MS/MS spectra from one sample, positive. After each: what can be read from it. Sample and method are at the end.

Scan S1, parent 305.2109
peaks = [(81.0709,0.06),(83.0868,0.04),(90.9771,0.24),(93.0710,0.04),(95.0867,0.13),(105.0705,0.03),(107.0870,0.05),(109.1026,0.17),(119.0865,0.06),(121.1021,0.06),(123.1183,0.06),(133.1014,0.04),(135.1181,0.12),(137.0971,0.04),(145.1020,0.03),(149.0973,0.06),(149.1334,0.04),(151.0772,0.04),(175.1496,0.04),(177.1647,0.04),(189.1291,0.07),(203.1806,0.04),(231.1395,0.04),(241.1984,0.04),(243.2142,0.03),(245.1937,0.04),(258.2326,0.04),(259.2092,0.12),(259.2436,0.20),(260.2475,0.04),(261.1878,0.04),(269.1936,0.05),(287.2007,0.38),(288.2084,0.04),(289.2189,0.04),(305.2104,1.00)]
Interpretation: Ion C19H29O3+, likely [M+H]+ of C19H28O3; structure open. Retention time: 304 s.

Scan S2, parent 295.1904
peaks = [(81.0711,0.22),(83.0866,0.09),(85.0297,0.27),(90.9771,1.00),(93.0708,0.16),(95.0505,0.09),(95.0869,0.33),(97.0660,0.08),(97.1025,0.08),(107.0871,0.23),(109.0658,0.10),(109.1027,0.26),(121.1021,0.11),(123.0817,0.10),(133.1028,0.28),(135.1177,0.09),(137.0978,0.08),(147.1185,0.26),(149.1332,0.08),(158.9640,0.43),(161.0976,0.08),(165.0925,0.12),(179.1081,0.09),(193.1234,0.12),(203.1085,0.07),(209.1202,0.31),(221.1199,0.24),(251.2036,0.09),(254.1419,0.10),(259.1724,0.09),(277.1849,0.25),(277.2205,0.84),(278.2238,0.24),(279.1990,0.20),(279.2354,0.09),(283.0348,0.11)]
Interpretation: Ion formula probably C17H27O4+. Much of the strong signal is not assigned to this ion. Retention time: 304 s.

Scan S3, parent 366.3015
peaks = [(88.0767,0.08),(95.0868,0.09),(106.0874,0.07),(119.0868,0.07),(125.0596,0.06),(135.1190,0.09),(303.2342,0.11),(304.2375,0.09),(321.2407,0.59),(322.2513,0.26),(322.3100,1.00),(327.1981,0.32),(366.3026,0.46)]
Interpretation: A weak lead: FA 18:3 amide of diethanolamine, C22H39NO3, [M+H]+. This scan alone may not settle the call. (p = 0.56). Retention time: 304 s.
Peak formulas, by exact mass: 88.0767 C4H10NO+ | 95.0868 C7H11+ | 106.0874 C4H12NO2+ | 119.0868 C9H11+ | 125.0596 C7H9O2+ | 303.2342 C20H31O2+ (C2H9NO lost) | 322.2513 C20H34O3+• | 322.3100 C21H40NO+ (CO2 lost) | 366.3026 C22H40NO3+ precursor

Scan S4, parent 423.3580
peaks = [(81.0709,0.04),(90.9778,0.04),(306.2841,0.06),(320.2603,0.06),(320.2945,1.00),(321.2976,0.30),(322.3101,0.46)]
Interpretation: Tentatively CCCCCC=CCC=CCCCCCCCC(=O)NCCC[N+](C)(C)CC(=O)[O-] or a related isomer (C25H46N2O3, [M+H]+). (p = 0.51). Retention time: 305 s.
Chance of each structure for C25H46N2O3 [M+H]+: CCCCCC=CCC=CCCCCCCCC(=O)NCCC[N+](C)(C)CC(=O)[O-] (51%) | none of these (49%)
Peak formulas, by exact mass: 320.2603 C20H34NO2+ | 320.2945 C21H38NO+ | 322.3101 C21H40NO+

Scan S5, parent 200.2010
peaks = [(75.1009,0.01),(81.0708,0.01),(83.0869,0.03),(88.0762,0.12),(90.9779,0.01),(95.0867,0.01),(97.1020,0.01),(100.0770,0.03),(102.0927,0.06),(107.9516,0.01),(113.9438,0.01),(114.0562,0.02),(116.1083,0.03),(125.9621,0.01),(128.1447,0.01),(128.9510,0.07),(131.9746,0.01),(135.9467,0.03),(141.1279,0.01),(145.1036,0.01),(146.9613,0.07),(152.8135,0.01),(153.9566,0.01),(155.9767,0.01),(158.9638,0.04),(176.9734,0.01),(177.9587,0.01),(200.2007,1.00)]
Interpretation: Composition C12H26NO+; not identified further. This scan alone may not settle the call. Retention time: 306 s.

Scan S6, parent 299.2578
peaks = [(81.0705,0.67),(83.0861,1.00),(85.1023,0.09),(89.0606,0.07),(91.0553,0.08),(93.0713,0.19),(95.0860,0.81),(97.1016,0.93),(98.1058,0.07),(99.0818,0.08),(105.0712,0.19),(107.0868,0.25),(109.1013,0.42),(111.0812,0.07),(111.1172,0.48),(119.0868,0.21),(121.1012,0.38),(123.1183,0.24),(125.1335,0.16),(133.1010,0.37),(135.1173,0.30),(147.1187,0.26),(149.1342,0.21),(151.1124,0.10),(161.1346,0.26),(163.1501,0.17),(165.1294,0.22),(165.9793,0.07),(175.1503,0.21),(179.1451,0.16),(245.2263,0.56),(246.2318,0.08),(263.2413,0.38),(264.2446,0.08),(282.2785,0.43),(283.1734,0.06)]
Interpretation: Ion C18H35O3+, likely [M+H]+ of C18H34O3; structure open. (p = 0.79). Retention time: 306 s.
Chance of each structure for C18H34O3 [M+H]+: FA 18:1+1O, CCCCCCCCC1OC1CCCCCCCC(=O)O (31%) | 10-Oxooctadecanoic acid, CCCCCCCCC(=O)CCCCCCCCC(=O)O (5%) | 12-Oxooctadecanoic acid, CCCCCCC(=O)CCCCCCCCCCC(=O)O (4%) | none of these (60%)
Peak formulas, by exact mass: 81.0705 C6H9+ | 83.0861 C6H11+ | 85.1023 C6H13+ | 91.0553 C7H7+ | 95.0860 C7H11+ | 97.1016 C7H13+ | 107.0868 C8H11+ | 109.1013 C8H13+ | 111.0812 C7H11O+ | 111.1172 C8H15+ | 119.0868 C9H11+ | 121.1012 C9H13+ | 125.1335 C9H17+ | 133.1010 C10H13+ | 135.1173 C10H15+ | 151.1124 C10H15O+ | 245.2263 C18H29+ (3 H2O lost)

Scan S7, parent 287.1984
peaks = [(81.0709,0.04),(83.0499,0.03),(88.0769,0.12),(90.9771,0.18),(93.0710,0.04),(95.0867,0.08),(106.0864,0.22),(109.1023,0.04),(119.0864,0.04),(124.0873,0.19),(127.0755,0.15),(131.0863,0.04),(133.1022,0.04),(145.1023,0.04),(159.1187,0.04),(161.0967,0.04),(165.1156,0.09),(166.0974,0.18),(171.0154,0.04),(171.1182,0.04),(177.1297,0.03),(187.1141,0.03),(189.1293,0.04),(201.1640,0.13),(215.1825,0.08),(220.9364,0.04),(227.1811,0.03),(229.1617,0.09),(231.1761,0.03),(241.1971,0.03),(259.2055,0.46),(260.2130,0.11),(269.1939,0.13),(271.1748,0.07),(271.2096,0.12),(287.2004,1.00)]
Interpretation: Neutral losses: CO to 259.2055. Small ions: 133.1022 C10H13+, 124.0873 C6H10N3+, 119.0864 C9H11+, 106.0864 C4H12NO2+, 83.0499 C5H7O+, 81.0709 C6H9+. Retention time: 307 s.

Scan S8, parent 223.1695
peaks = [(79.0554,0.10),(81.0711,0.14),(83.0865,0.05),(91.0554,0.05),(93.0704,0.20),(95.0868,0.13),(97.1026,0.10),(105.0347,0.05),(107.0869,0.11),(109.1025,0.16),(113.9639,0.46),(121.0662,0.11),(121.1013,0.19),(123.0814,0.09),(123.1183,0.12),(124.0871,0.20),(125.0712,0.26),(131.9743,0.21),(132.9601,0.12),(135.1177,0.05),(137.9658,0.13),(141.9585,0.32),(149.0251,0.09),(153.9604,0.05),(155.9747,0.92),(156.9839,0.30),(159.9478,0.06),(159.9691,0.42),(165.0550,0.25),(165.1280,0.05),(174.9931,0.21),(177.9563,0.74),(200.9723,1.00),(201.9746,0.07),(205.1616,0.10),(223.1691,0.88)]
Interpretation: Ion formula probably C14H23O2+. Possibly formed in the source. Much of the strong signal is not assigned to this ion. Retention time: 307 s.

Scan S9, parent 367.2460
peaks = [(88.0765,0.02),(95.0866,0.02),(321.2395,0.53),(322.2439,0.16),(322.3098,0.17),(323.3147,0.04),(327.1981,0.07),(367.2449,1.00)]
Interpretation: Tentatively bempedoic acid, CC(C)(CCCCCC(O)CCCCCC(C)(C)C(=O)O)C(=O)O or a related isomer (C19H36O5, [M+Na]+). This scan alone may not settle the call. (p = 0.67). Retention time: 308 s.
Chance of each structure for C19H36O5 [M+Na]+: bempedoic acid, CC(C)(CCCCCC(O)CCCCCC(C)(C)C(=O)O)C(=O)O (67%) | none of these (33%)
Peak formulas, by exact mass: 321.2395 C18H34NaO3+ (CH2O2 lost) | 367.2449 C19H36NaO5+ precursor

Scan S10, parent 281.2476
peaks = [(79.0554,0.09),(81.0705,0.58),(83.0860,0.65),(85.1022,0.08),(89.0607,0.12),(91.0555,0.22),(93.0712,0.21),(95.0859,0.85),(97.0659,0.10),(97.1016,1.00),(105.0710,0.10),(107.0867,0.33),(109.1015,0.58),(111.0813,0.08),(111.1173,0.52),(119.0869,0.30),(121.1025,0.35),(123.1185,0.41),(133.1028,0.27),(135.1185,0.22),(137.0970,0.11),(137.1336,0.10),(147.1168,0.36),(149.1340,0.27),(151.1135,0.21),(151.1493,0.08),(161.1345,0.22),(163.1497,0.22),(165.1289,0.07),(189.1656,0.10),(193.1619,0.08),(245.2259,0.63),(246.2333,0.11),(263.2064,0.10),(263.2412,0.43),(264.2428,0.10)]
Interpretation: Composition C18H33O2+; not identified further. This scan alone may not settle the call. (p = 0.98). Retention time: 309 s.
Peak formulas, by exact mass: 79.0554 C6H7+ | 81.0705 C6H9+ | 83.0860 C6H11+ | 85.1022 C6H13+ | 95.0859 C7H11+ | 97.0659 C6H9O+ | 97.1016 C7H13+ | 105.0710 C8H9+ | 107.0867 C8H11+ | 109.1015 C8H13+ | 111.0813 C7H11O+ | 111.1173 C8H15+ | 119.0869 C9H11+ | 137.0970 C9H13O+ | 137.1336 C10H17+ | 147.1168 C11H15+ | 151.1493 C11H19+

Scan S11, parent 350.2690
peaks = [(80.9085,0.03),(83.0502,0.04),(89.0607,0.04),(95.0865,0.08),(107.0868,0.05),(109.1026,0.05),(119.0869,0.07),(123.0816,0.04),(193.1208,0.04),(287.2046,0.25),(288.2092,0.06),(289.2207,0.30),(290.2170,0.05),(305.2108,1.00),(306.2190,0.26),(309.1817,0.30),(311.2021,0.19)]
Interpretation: Ion formula probably C21H36NO3+. (p = 0.59). Retention time: 310 s.
Chance of each structure for C21H32O3 [M+NH4]+: oxymetholone, CC12CC(=CO)C(=O)CC1CCC1C2CCC2(C)C1CCC2(C)O (9%) | Alfaxalone, CC(=O)C1CCC2C3CCC4CC(O)CCC4(C)C3C(=O)CC12C (4%) | none of these (87%)
Peak formulas, by exact mass: 95.0865 C7H11+ | 107.0868 C8H11+ | 119.0869 C9H11+ | 123.0816 C8H11O+ | 305.2108 C19H29O3+ (C2H7N lost) | 306.2190 C19H30O3+•

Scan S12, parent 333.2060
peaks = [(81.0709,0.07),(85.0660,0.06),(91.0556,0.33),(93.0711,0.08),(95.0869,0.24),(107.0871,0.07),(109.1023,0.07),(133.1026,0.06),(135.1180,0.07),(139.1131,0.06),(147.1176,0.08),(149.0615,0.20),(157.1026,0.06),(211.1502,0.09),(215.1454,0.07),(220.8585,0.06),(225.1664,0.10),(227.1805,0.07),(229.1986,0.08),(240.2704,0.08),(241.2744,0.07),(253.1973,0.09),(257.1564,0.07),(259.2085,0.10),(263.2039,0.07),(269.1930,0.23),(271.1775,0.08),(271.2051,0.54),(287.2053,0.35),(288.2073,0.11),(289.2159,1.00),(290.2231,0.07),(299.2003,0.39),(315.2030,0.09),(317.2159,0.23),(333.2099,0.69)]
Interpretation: Small ions: 147.1176 C11H15+, 109.1023 C8H13+, 81.0709 C6H9+. Retention time: 310 s.

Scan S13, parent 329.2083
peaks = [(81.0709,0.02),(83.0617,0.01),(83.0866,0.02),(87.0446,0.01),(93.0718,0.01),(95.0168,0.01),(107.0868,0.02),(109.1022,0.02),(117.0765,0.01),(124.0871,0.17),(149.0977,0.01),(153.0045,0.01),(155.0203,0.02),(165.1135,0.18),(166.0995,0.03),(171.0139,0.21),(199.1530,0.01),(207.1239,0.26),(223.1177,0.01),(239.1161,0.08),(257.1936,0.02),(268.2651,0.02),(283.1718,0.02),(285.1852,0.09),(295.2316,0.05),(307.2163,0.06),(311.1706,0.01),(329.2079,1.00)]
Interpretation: Composition C19H30NaO3+; not identified further. Another ion of the same compound would help confirm this. Retention time: 310 s.

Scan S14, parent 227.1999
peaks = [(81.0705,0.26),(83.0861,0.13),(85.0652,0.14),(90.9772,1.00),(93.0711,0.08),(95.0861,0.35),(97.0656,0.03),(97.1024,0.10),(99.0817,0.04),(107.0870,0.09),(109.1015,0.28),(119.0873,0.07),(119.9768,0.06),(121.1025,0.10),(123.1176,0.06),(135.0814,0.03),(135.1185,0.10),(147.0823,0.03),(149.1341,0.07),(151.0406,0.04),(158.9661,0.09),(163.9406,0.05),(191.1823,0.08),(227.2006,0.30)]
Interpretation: Ion C14H27O2+, likely [M+H]+ of C14H26O2; structure open. This scan alone may not settle the call. (p = 0.87). Retention time: 310 s.
Peak formulas, by exact mass: 81.0705 C6H9+ | 83.0861 C6H11+ | 85.0652 C5H9O+ | 93.0711 C7H9+ | 95.0861 C7H11+ | 97.1024 C7H13+ | 109.1015 C8H13+ | 123.1176 C9H15+ | 227.2006 C14H27O2+ precursor

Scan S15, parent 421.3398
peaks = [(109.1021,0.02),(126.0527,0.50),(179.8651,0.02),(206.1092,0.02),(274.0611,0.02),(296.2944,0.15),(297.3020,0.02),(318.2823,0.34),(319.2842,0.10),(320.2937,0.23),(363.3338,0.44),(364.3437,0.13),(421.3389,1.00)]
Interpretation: [M+Na]+ of C23H46N2O3; probably pendecamaine, CCCCCCCCCCCCCCCC(=O)NCCC[N+](C)(C)CC(=O)[O-] or a near isomer. Likely class: Carboxylic acids and derivatives. Another ion of the same compound would help confirm this. (p = 0.71). Retention time: 311 s.
Peak formulas, by exact mass: 126.0527 C4H9NNaO2+ | 296.2944 C19H38NO+ | 320.2937 C19H39NNaO+ | 421.3389 C23H46N2NaO3+ precursor

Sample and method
Listed for the study as a whole: Homo sapiens, environmental samples
MS platform: Orbitrap (Q-Exactive)
Preparation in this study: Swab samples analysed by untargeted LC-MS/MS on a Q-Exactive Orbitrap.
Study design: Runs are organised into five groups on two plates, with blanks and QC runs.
Material: swab
Repository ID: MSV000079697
